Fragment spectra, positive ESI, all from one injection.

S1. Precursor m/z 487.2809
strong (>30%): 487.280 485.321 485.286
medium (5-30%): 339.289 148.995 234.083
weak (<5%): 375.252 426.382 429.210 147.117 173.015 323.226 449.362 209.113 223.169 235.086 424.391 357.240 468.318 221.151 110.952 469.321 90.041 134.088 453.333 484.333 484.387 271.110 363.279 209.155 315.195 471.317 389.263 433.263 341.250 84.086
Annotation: Composition C23H45NaO7P+; not identified further. Another ion of the same compound would help confirm this. Eluted at 549 s.

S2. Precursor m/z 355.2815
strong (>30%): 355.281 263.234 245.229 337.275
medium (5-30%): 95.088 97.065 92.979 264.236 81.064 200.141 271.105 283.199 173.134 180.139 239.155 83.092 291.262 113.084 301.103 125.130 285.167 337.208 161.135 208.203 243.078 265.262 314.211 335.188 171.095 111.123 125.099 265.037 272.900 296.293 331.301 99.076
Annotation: Likely the lipid MG 18:2 (C21H38O4, [M+H]+). Some main peaks are unassigned, so the spectrum may be mixed. Eluted at 548 s.

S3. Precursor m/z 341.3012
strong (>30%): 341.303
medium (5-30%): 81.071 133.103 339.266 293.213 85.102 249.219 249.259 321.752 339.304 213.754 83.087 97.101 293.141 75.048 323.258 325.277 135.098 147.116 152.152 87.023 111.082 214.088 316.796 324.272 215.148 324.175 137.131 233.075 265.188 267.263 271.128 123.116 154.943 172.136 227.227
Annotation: Tentative composition C21H41O3+. This scan alone may not settle the call. Eluted at 534 s.

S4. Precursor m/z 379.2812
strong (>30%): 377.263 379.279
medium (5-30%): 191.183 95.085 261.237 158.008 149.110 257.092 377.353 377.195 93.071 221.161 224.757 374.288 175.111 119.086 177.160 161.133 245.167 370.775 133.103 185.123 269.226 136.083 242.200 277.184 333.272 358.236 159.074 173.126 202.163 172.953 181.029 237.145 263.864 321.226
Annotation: Composition C23H39O4+; not identified further. This scan alone may not settle the call. Some main peaks are unassigned, so the spectrum may be mixed. Eluted at 543 s.

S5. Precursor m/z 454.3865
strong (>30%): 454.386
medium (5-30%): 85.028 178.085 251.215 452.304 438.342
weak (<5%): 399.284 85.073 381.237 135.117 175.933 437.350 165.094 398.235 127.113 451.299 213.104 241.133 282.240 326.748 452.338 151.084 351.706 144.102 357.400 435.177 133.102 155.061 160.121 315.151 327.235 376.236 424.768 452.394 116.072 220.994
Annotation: Composition C27H52NO4+; not identified further. This scan alone may not settle the call. Eluted at 543 s.

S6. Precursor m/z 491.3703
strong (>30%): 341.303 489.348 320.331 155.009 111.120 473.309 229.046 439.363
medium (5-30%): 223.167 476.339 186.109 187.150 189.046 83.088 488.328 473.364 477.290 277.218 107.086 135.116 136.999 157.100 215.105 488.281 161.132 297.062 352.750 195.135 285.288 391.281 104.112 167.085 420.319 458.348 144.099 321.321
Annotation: Tentative composition C30H51O5+. Some main peaks are unassigned, so the spectrum may be mixed. Eluted at 535 s.

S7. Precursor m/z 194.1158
strong (>30%): 194.116 [precursor] 135.045 [C8H7O2+ (loss of C3H9N)]
medium (5-30%): 177.128 120.080 [C8H10N+ (loss of C3H6O2)] 95.086 [C7H11+ (loss of C4H5NO2)] 148.992
weak (<5%): 147.118
Annotation: Tentative composition C11H16NO2+. Estimated probability 0.51. Eluted at 539 s.

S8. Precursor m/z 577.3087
strong (>30%): 577.309 [precursor] 575.406
medium (5-30%): 145.086 [C7H13O3+] 433.227 [C19H39NaO7P+ (loss of C7H12O3)] 265.043 [C7H15NaO7P+] 559.477 574.423 313.271 [C19H37O3+] 109.101 [C8H13+] 559.297 [C26H49NaO9P+ (loss of H2O)] 415.217 [C19H37NaO6P+ (loss of C7H14O4)] 104.104 477.293 95.083 121.101 [C9H13+] 184.073 263.234 557.456 114.037 440.267 107.084 [C8H11+] 227.176 341.201 444.318 492.721
weak (<5%): 413.371 132.083 276.064 402.077 416.215 105.070 [C8H9+] 157.097 210.142 385.350 315.129 574.317
Annotation: Tentative composition C26H51NaO10P+. Another ion of the same compound would help confirm this. Estimated probability 0.89. Eluted at 539 s.

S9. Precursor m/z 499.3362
strong (>30%): 499.337 [precursor] 155.010 [C3H8O5P+] 173.020 [C3H10O6P+] 497.322 229.047 98.985 [H4O4P+]
medium (5-30%): 327.325 [C21H43O2+ (loss of C3H9O6P)] 423.287 [C21H44O6P+ (loss of C3H8O2)] 425.301 [C21H46O6P+ (loss of C3H6O2)] 75.045 [C3H7O2+] 325.307 [C21H41O2+ (loss of C3H11O6P)] 249.255 [C18H33+] 424.285
weak (<5%): 97.102 [C7H13+] 328.329 95.084 [C7H11+] 174.024 496.347 156.013 113.132 [C8H17+] 169.195 [C12H25+] 230.045
Annotation: Tentatively the lipid LPG O-18:0 (C24H51O8P, [M+H]+). Estimated probability 0.60. Eluted at 548 s.

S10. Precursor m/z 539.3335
strong (>30%): 367.319 [C23H43O3+ (loss of C3H9O6P)]
medium (5-30%): 368.321 503.313 [C26H48O7P+ (loss of 2 H2O)] 521.322 [C26H50O8P+ (loss of H2O)] 155.010 [C3H8O5P+]
weak (<5%): 447.285 369.322 536.304 519.404
Annotation: Tentatively the lipid LPG 20:1 (C26H51O9P, [M+H]+). Estimated probability 0.63. Eluted at 546 s.

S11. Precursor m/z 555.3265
strong (>30%): 145.085 [C7H13O3+] 313.271 [C19H37O3+]
medium (5-30%): 519.307 [C26H48O8P+ (loss of 2 H2O)] 314.273 520.312
weak (<5%): 383.311 [C23H43O4+ (loss of C3H9O6P)] 146.088 159.103 315.280
Annotation: Ion C26H52O10P+, likely [M+H]+ of C26H51O10P; structure open. Likely class: Glycerophospholipids. Estimated probability 0.76. Eluted at 538 s.

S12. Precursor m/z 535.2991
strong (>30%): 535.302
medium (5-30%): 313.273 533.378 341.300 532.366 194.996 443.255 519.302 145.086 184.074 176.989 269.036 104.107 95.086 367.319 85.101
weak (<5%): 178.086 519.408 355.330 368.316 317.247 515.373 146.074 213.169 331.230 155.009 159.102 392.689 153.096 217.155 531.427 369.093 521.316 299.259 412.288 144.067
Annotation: Low-mass fragments fit 104.107 C5H14NO+, 95.086 C7H11+, 85.101 C6H13+. Formula: undetermined. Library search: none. Eluted at 539 s.

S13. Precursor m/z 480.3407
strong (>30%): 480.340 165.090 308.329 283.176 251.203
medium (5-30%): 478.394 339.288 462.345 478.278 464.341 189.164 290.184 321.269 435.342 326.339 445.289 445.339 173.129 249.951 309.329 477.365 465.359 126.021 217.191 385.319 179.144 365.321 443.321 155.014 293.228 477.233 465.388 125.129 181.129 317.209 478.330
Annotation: Tentative composition C24H51NO6P+. This scan alone may not settle the call. Eluted at 545 s.

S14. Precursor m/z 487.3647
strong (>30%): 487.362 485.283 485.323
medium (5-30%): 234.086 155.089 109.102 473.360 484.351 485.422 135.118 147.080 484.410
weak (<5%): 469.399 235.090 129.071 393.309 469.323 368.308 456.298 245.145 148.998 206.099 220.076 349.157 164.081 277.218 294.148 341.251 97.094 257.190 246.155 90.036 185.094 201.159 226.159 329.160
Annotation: Low-mass fragments fit 135.118 C10H15+, 109.102 C8H13+. Formula: undetermined. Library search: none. Eluted at 542 s.

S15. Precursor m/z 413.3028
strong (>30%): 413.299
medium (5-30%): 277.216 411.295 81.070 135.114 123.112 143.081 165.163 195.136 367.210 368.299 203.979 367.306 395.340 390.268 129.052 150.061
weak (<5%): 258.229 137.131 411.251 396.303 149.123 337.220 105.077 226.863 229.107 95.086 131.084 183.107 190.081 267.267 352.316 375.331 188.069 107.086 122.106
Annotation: Tentative composition C27H41O3+. Eluted at 535 s.

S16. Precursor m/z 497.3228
strong (>30%): 155.009 [C3H8O5P+] 497.323 [precursor] 229.045 [C6H14O7P+] 173.020 [C3H10O6P+]
medium (5-30%): 98.984 [H4O4P+] 423.285 [C21H44O6P+ (loss of C3H6O2)] 327.325 [C21H43O2+ (loss of C3H7O6P)] 495.318 97.102 [C7H13+] 230.050 325.313 425.297
weak (<5%): 156.012 341.306 [C21H41O3+ (loss of C3H9O5P)] 495.404 95.086 [C7H11+] 83.086 [C6H11+] 326.311 75.046 85.102 424.291 116.992
Annotation: Likely the lipid LPG O-18:1 (C24H49O8P, [M+H]+). Estimated probability 0.89. Eluted at 549 s.

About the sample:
Sample origin: Mus musculus
Acquired on: maXis
Sample metadata: method: reverse phase C18, ESI positive, maXis Impact HD; antibiotics: none; time: 5 months; extract: ethanol-water (9:1); material: feces; health: FVB, NASH driven HCC; treatment: high-fat diet; strain: C57Bl/6
Dataset: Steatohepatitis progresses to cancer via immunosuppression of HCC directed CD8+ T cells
